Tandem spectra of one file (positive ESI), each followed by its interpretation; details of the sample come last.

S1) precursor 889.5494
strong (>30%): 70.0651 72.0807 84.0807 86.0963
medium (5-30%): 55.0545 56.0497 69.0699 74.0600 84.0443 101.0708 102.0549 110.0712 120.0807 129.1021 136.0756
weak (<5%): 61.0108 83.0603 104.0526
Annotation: By mass alone: 136.0756 C8H10NO+, 129.1021 C6H13N2O+, 120.0807 C8H10N+, 110.0712 C5H8N3+, 102.0549 C4H8NO2+, 101.0708 C4H9N2O+, 86.0963 C5H12N+, 84.0807 C5H10N+, 84.0443 C4H6NO+, 74.0600 C3H8NO+, 72.0807 C4H10N+, 70.0651 C4H8N+, 69.0699 C5H9+, 56.0497 C3H6N+, 55.0545 C4H7+. Commonly read as 120.0807 (phenylalanine immonium), 110.0712 (histidine immonium), 86.0963 (leucine or isoleucine immonium), though other structures fit. No confident formula. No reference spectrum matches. It comes off at 5.2 min.

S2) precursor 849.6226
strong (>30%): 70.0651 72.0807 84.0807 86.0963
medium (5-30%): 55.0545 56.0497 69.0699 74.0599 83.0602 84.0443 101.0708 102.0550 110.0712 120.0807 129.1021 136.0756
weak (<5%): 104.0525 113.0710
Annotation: By mass alone: 136.0756 C8H10NO+, 129.1021 C6H13N2O+, 120.0807 C8H10N+, 110.0712 C5H8N3+, 102.0550 C4H8NO2+, 101.0708 C4H9N2O+, 86.0963 C5H12N+, 84.0807 C5H10N+, 84.0443 C4H6NO+, 83.0602 C4H7N2+, 74.0599 C3H8NO+, 72.0807 C4H10N+, 70.0651 C4H8N+, 69.0699 C5H9+, 56.0497 C3H6N+, 55.0545 C4H7+. Commonly read as 120.0807 (phenylalanine immonium), 110.0712 (histidine immonium), 86.0963 (leucine or isoleucine immonium), though other structures fit. No confident formula. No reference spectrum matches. It comes off at 5.2 min.

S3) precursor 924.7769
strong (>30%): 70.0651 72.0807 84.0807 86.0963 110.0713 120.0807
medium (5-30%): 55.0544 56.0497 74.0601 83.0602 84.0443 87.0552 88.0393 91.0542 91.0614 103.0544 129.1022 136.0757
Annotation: By mass alone: 136.0757 C8H10NO+, 129.1022 C6H13N2O+, 120.0807 C8H10N+, 110.0713 C5H8N3+, 103.0544 C8H7+, 91.0542 C7H7+, 88.0393 C3H6NO2+, 87.0552 C3H7N2O+, 86.0963 C5H12N+, 84.0807 C5H10N+, 84.0443 C4H6NO+, 83.0602 C4H7N2+, 74.0601 C3H8NO+, 72.0807 C4H10N+, 70.0651 C4H8N+, 56.0497 C3H6N+, 55.0544 C4H7+. Commonly read as 136.0757 (tyrosine immonium), 120.0807 (phenylalanine immonium), 110.0713 (histidine immonium), though other structures fit. No confident formula. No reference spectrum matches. It comes off at 5.3 min.

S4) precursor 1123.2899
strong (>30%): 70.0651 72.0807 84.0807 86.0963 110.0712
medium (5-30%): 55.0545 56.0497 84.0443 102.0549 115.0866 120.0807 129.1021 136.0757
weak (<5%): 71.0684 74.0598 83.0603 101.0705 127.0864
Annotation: By mass alone: 136.0757 C8H10NO+, 129.1021 C6H13N2O+, 120.0807 C8H10N+, 115.0866 C5H11N2O+, 110.0712 C5H8N3+, 102.0549 C4H8NO2+, 86.0963 C5H12N+, 84.0807 C5H10N+, 84.0443 C4H6NO+, 72.0807 C4H10N+, 70.0651 C4H8N+, 56.0497 C3H6N+, 55.0545 C4H7+. Commonly read as 120.0807 (phenylalanine immonium), 110.0712 (histidine immonium), 86.0963 (leucine or isoleucine immonium), though other structures fit. No confident formula. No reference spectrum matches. It comes off at 5.2 min.

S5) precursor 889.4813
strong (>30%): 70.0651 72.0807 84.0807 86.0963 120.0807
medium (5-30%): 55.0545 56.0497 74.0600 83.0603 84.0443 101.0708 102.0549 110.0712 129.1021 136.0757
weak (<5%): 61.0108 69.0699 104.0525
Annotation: Ion formula probably C46H65N8O10+. Confidence 0.74. It comes off at 5.2 min.
Annotated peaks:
  55.0545 C4H7+
  56.0497 C3H6N+
  69.0699 C5H9+
  70.0651 C4H8N+
  72.0807 C4H10N+
  74.0600 C3H8NO+
  83.0603 C4H7N2+
  84.0443 C4H6NO+
  84.0807 C5H10N+
  86.0963 C5H12N+
  101.0708 C4H9N2O+
  102.0549 C4H8NO2+
  110.0712 C5H8N3+
  120.0807 C8H10N+
  129.1021 C6H13N2O+
  136.0757 C8H10NO+

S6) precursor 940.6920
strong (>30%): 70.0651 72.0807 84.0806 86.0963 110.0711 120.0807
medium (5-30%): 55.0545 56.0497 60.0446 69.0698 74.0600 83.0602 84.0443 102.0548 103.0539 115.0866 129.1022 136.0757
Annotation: By mass alone: 136.0757 C8H10NO+, 129.1022 C6H13N2O+, 120.0807 C8H10N+, 115.0866 C5H11N2O+, 110.0711 C5H8N3+, 103.0539 C8H7+, 102.0548 C4H8NO2+, 86.0963 C5H12N+, 84.0806 C5H10N+, 84.0443 C4H6NO+, 83.0602 C4H7N2+, 74.0600 C3H8NO+, 72.0807 C4H10N+, 70.0651 C4H8N+, 69.0698 C5H9+, 60.0446 C2H6NO+, 56.0497 C3H6N+, 55.0545 C4H7+. Commonly read as 136.0757 (tyrosine immonium), 120.0807 (phenylalanine immonium), 110.0711 (histidine immonium), though other structures fit. No confident formula. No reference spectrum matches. It comes off at 5.3 min.

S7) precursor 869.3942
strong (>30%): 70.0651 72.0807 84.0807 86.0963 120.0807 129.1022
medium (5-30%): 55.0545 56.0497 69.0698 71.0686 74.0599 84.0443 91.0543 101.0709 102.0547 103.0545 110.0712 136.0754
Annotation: By mass alone: 136.0754 C8H10NO+, 129.1022 C6H13N2O+, 120.0807 C8H10N+, 110.0712 C5H8N3+, 103.0545 C8H7+, 102.0547 C4H8NO2+, 101.0709 C4H9N2O+, 91.0543 C7H7+, 86.0963 C5H12N+, 84.0807 C5H10N+, 84.0443 C4H6NO+, 74.0599 C3H8NO+, 72.0807 C4H10N+, 70.0651 C4H8N+, 69.0698 C5H9+, 56.0497 C3H6N+, 55.0545 C4H7+. Commonly read as 120.0807 (phenylalanine immonium), 110.0712 (histidine immonium), 86.0963 (leucine or isoleucine immonium), though other structures fit. No confident formula. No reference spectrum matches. It comes off at 5.3 min.

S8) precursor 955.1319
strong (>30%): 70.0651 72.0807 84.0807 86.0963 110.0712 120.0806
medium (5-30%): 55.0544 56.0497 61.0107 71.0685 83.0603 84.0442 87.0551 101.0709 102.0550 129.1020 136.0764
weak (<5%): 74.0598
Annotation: By mass alone: 129.1020 C6H13N2O+, 120.0806 C8H10N+, 110.0712 C5H8N3+, 102.0550 C4H8NO2+, 101.0709 C4H9N2O+, 87.0551 C3H7N2O+, 86.0963 C5H12N+, 84.0807 C5H10N+, 84.0442 C4H6NO+, 83.0603 C4H7N2+, 72.0807 C4H10N+, 70.0651 C4H8N+, 56.0497 C3H6N+, 55.0544 C4H7+. Commonly read as 120.0806 (phenylalanine immonium), 110.0712 (histidine immonium), 86.0963 (leucine or isoleucine immonium), though other structures fit. No confident formula. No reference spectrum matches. It comes off at 5.3 min.

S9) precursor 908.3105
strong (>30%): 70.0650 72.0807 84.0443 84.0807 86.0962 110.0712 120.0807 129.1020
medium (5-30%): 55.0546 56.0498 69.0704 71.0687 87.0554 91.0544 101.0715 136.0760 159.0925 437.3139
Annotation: By mass alone: 136.0760 C8H10NO+, 129.1020 C6H13N2O+, 120.0807 C8H10N+, 110.0712 C5H8N3+, 101.0715 C4H9N2O+, 91.0544 C7H7+, 87.0554 C3H7N2O+, 86.0962 C5H12N+, 84.0807 C5H10N+, 84.0443 C4H6NO+, 72.0807 C4H10N+, 70.0650 C4H8N+, 69.0704 C5H9+, 56.0498 C3H6N+, 55.0546 C4H7+. Commonly read as 136.0760 (tyrosine immonium), 120.0807 (phenylalanine immonium), 110.0712 (histidine immonium), though other structures fit. No confident formula. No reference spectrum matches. It comes off at 5.3 min.

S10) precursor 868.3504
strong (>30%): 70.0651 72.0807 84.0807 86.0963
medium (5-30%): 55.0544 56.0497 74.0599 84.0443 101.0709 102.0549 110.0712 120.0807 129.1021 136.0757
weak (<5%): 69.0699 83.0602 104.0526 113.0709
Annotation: By mass alone: 136.0757 C8H10NO+, 129.1021 C6H13N2O+, 120.0807 C8H10N+, 110.0712 C5H8N3+, 102.0549 C4H8NO2+, 101.0709 C4H9N2O+, 86.0963 C5H12N+, 84.0807 C5H10N+, 84.0443 C4H6NO+, 74.0599 C3H8NO+, 72.0807 C4H10N+, 70.0651 C4H8N+, 56.0497 C3H6N+, 55.0544 C4H7+. Commonly read as 120.0807 (phenylalanine immonium), 110.0712 (histidine immonium), 86.0963 (leucine or isoleucine immonium), though other structures fit. No confident formula. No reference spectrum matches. It comes off at 5.2 min.

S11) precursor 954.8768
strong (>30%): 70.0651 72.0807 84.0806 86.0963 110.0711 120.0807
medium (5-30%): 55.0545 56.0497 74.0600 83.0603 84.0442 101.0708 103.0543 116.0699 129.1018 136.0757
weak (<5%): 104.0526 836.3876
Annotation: By mass alone: 136.0757 C8H10NO+, 129.1018 C6H13N2O+, 120.0807 C8H10N+, 116.0699 C5H10NO2+, 110.0711 C5H8N3+, 103.0543 C8H7+, 101.0708 C4H9N2O+, 86.0963 C5H12N+, 84.0806 C5H10N+, 84.0442 C4H6NO+, 83.0603 C4H7N2+, 74.0600 C3H8NO+, 72.0807 C4H10N+, 70.0651 C4H8N+, 56.0497 C3H6N+, 55.0545 C4H7+. Commonly read as 120.0807 (phenylalanine immonium), 110.0711 (histidine immonium), 86.0963 (leucine or isoleucine immonium), though other structures fit. No confident formula. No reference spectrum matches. It comes off at 5.3 min.

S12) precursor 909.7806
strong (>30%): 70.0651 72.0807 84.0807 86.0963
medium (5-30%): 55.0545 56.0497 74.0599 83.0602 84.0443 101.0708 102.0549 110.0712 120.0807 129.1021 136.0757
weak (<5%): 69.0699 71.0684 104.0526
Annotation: By mass alone: 136.0757 C8H10NO+, 129.1021 C6H13N2O+, 120.0807 C8H10N+, 110.0712 C5H8N3+, 102.0549 C4H8NO2+, 101.0708 C4H9N2O+, 86.0963 C5H12N+, 84.0807 C5H10N+, 84.0443 C4H6NO+, 83.0602 C4H7N2+, 74.0599 C3H8NO+, 72.0807 C4H10N+, 70.0651 C4H8N+, 56.0497 C3H6N+, 55.0545 C4H7+. Commonly read as 120.0807 (phenylalanine immonium), 110.0712 (histidine immonium), 86.0963 (leucine or isoleucine immonium), though other structures fit. No confident formula. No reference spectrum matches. It comes off at 5.2 min.

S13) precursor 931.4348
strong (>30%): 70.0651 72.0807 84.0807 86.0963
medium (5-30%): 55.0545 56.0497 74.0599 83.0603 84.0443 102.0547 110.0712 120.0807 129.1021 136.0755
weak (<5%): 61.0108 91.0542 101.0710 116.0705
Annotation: By mass alone: 136.0755 C8H10NO+, 129.1021 C6H13N2O+, 120.0807 C8H10N+, 110.0712 C5H8N3+, 102.0547 C4H8NO2+, 86.0963 C5H12N+, 84.0807 C5H10N+, 84.0443 C4H6NO+, 83.0603 C4H7N2+, 74.0599 C3H8NO+, 72.0807 C4H10N+, 70.0651 C4H8N+, 56.0497 C3H6N+, 55.0545 C4H7+. Commonly read as 120.0807 (phenylalanine immonium), 110.0712 (histidine immonium), 86.0963 (leucine or isoleucine immonium), though other structures fit. No confident formula. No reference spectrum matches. It comes off at 5.2 min.

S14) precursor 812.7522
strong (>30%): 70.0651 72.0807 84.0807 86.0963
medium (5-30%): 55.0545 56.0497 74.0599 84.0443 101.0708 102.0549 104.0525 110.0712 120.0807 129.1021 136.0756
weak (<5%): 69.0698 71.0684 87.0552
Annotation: By mass alone: 136.0756 C8H10NO+, 129.1021 C6H13N2O+, 120.0807 C8H10N+, 110.0712 C5H8N3+, 102.0549 C4H8NO2+, 101.0708 C4H9N2O+, 86.0963 C5H12N+, 84.0807 C5H10N+, 84.0443 C4H6NO+, 74.0599 C3H8NO+, 72.0807 C4H10N+, 70.0651 C4H8N+, 56.0497 C3H6N+, 55.0545 C4H7+. Commonly read as 120.0807 (phenylalanine immonium), 110.0712 (histidine immonium), 84.0807 (lysine or pipecolate immonium), though other structures fit. No confident formula. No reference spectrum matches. It comes off at 5.2 min.

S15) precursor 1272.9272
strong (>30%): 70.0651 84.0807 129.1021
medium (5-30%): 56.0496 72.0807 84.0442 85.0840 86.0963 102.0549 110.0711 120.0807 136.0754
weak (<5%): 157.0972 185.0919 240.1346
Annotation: By mass alone: 136.0754 C8H10NO+, 129.1021 C6H13N2O+, 120.0807 C8H10N+, 110.0711 C5H8N3+, 102.0549 C4H8NO2+, 86.0963 C5H12N+, 84.0807 C5H10N+, 84.0442 C4H6NO+, 72.0807 C4H10N+, 70.0651 C4H8N+, 56.0496 C3H6N+. Commonly read as 120.0807 (phenylalanine immonium), 86.0963 (leucine or isoleucine immonium), 84.0807 (lysine or pipecolate immonium), though other structures fit. No confident formula. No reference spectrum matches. It comes off at 5.3 min.

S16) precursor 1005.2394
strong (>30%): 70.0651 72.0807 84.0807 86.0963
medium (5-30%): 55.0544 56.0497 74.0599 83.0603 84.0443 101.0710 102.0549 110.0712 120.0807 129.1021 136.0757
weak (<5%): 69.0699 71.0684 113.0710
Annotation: By mass alone: 136.0757 C8H10NO+, 129.1021 C6H13N2O+, 120.0807 C8H10N+, 110.0712 C5H8N3+, 102.0549 C4H8NO2+, 101.0710 C4H9N2O+, 86.0963 C5H12N+, 84.0807 C5H10N+, 84.0443 C4H6NO+, 83.0603 C4H7N2+, 74.0599 C3H8NO+, 72.0807 C4H10N+, 70.0651 C4H8N+, 56.0497 C3H6N+, 55.0544 C4H7+. Commonly read as 120.0807 (phenylalanine immonium), 110.0712 (histidine immonium), 86.0963 (leucine or isoleucine immonium), though other structures fit. No confident formula. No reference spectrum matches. It comes off at 5.2 min.

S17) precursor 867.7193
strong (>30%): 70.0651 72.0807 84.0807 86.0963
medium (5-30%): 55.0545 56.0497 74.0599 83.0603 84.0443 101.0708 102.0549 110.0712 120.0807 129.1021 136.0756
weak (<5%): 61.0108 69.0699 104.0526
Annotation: By mass alone: 136.0756 C8H10NO+, 129.1021 C6H13N2O+, 120.0807 C8H10N+, 110.0712 C5H8N3+, 102.0549 C4H8NO2+, 101.0708 C4H9N2O+, 86.0963 C5H12N+, 84.0807 C5H10N+, 84.0443 C4H6NO+, 83.0603 C4H7N2+, 74.0599 C3H8NO+, 72.0807 C4H10N+, 70.0651 C4H8N+, 56.0497 C3H6N+, 55.0545 C4H7+. Commonly read as 120.0807 (phenylalanine immonium), 110.0712 (histidine immonium), 86.0963 (leucine or isoleucine immonium), though other structures fit. No confident formula. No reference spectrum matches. It comes off at 5.2 min.

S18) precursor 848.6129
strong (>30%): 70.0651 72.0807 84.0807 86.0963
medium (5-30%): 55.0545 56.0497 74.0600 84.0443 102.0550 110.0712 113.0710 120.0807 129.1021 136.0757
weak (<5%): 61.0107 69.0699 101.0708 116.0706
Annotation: By mass alone: 136.0757 C8H10NO+, 129.1021 C6H13N2O+, 120.0807 C8H10N+, 113.0710 C5H9N2O+, 110.0712 C5H8N3+, 102.0550 C4H8NO2+, 86.0963 C5H12N+, 84.0807 C5H10N+, 84.0443 C4H6NO+, 74.0600 C3H8NO+, 72.0807 C4H10N+, 70.0651 C4H8N+, 56.0497 C3H6N+, 55.0545 C4H7+. Commonly read as 120.0807 (phenylalanine immonium), 110.0712 (histidine immonium), 86.0963 (leucine or isoleucine immonium), though other structures fit. No confident formula. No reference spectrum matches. It comes off at 5.2 min.

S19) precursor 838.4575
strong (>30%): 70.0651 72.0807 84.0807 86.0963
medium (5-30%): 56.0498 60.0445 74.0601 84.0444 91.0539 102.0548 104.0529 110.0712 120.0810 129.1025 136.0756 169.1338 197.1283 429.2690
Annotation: By mass alone: 169.1338 C9H17N2O+, 136.0756 C8H10NO+, 129.1025 C6H13N2O+, 120.0810 C8H10N+, 110.0712 C5H8N3+, 102.0548 C4H8NO2+, 91.0539 C7H7+, 86.0963 C5H12N+, 84.0807 C5H10N+, 84.0444 C4H6NO+, 74.0601 C3H8NO+, 72.0807 C4H10N+, 70.0651 C4H8N+, 60.0445 C2H6NO+, 56.0498 C3H6N+. Commonly read as 120.0810 (phenylalanine immonium), 110.0712 (histidine immonium), 86.0963 (leucine or isoleucine immonium), though other structures fit. No confident formula. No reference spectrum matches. It comes off at 5.2 min.

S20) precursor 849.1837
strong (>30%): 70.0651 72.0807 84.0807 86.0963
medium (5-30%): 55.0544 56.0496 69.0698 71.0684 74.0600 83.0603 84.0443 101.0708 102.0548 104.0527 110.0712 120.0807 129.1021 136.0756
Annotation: By mass alone: 136.0756 C8H10NO+, 129.1021 C6H13N2O+, 120.0807 C8H10N+, 110.0712 C5H8N3+, 102.0548 C4H8NO2+, 101.0708 C4H9N2O+, 86.0963 C5H12N+, 84.0807 C5H10N+, 84.0443 C4H6NO+, 83.0603 C4H7N2+, 74.0600 C3H8NO+, 72.0807 C4H10N+, 70.0651 C4H8N+, 69.0698 C5H9+, 56.0496 C3H6N+, 55.0544 C4H7+. Commonly read as 120.0807 (phenylalanine immonium), 110.0712 (histidine immonium), 86.0963 (leucine or isoleucine immonium), though other structures fit. No confident formula. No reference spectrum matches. It comes off at 5.2 min.

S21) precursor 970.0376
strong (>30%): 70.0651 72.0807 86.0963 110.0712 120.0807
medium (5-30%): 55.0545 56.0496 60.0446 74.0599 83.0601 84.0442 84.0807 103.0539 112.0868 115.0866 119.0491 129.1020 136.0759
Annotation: By mass alone: 136.0759 C8H10NO+, 129.1020 C6H13N2O+, 120.0807 C8H10N+, 115.0866 C5H11N2O+, 112.0868 C5H10N3+, 110.0712 C5H8N3+, 103.0539 C8H7+, 86.0963 C5H12N+, 84.0807 C5H10N+, 84.0442 C4H6NO+, 83.0601 C4H7N2+, 74.0599 C3H8NO+, 72.0807 C4H10N+, 70.0651 C4H8N+, 60.0446 C2H6NO+, 56.0496 C3H6N+, 55.0545 C4H7+. Commonly read as 136.0759 (tyrosine immonium), 120.0807 (phenylalanine immonium), 110.0712 (histidine immonium), though other structures fit. No confident formula. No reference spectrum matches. It comes off at 5.3 min.

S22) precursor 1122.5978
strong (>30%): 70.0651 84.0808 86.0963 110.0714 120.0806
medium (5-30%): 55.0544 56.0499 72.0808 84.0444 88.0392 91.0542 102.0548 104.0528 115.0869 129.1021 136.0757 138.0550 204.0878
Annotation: By mass alone: 138.0550 C7H8NO2+, 136.0757 C8H10NO+, 129.1021 C6H13N2O+, 120.0806 C8H10N+, 115.0869 C5H11N2O+, 110.0714 C5H8N3+, 102.0548 C4H8NO2+, 91.0542 C7H7+, 88.0392 C3H6NO2+, 86.0963 C5H12N+, 84.0808 C5H10N+, 84.0444 C4H6NO+, 72.0808 C4H10N+, 70.0651 C4H8N+, 56.0499 C3H6N+, 55.0544 C4H7+. Commonly read as 120.0806 (phenylalanine immonium), 110.0714 (histidine immonium), 86.0963 (leucine or isoleucine immonium), though other structures fit. No confident formula. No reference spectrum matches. It comes off at 5.3 min.

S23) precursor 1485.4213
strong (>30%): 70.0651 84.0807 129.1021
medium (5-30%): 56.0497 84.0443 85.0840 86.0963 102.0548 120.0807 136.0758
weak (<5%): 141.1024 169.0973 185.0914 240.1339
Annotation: By mass alone: 136.0758 C8H10NO+, 129.1021 C6H13N2O+, 120.0807 C8H10N+, 102.0548 C4H8NO2+, 86.0963 C5H12N+, 84.0807 C5H10N+, 84.0443 C4H6NO+, 70.0651 C4H8N+, 56.0497 C3H6N+. Commonly read as 120.0807 (phenylalanine immonium), 86.0963 (leucine or isoleucine immonium), 84.0807 (lysine or pipecolate immonium), though other structures fit. No confident formula. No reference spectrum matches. It comes off at 5.3 min.

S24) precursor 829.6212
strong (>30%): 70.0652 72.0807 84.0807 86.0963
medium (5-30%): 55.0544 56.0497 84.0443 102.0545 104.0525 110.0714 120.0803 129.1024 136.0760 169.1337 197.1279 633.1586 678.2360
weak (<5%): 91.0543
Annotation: By mass alone: 169.1337 C9H17N2O+, 136.0760 C8H10NO+, 129.1024 C6H13N2O+, 120.0803 C8H10N+, 110.0714 C5H8N3+, 102.0545 C4H8NO2+, 86.0963 C5H12N+, 84.0807 C5H10N+, 84.0443 C4H6NO+, 72.0807 C4H10N+, 70.0652 C4H8N+, 56.0497 C3H6N+, 55.0544 C4H7+. Commonly read as 120.0803 (phenylalanine immonium), 110.0714 (histidine immonium), 86.0963 (leucine or isoleucine immonium), though other structures fit. No confident formula. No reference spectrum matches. It comes off at 5.2 min.

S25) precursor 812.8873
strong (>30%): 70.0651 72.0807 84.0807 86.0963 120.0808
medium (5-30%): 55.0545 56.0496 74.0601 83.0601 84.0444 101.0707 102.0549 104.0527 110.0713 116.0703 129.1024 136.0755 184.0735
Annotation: By mass alone: 136.0755 C8H10NO+, 129.1024 C6H13N2O+, 120.0808 C8H10N+, 116.0703 C5H10NO2+, 110.0713 C5H8N3+, 102.0549 C4H8NO2+, 101.0707 C4H9N2O+, 86.0963 C5H12N+, 84.0807 C5H10N+, 84.0444 C4H6NO+, 83.0601 C4H7N2+, 74.0601 C3H8NO+, 72.0807 C4H10N+, 70.0651 C4H8N+, 56.0496 C3H6N+, 55.0545 C4H7+. Commonly read as 136.0755 (tyrosine immonium), 120.0808 (phenylalanine immonium), 110.0713 (histidine immonium), though other structures fit. No confident formula. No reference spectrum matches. It comes off at 5.3 min.

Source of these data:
Sample origin: Mus musculus
Acquired on: Q Exactive
Genotype: Baat knockout
Extract: 70% methanol
Material: kidney
Title: BAAT knockout mouse metabolome
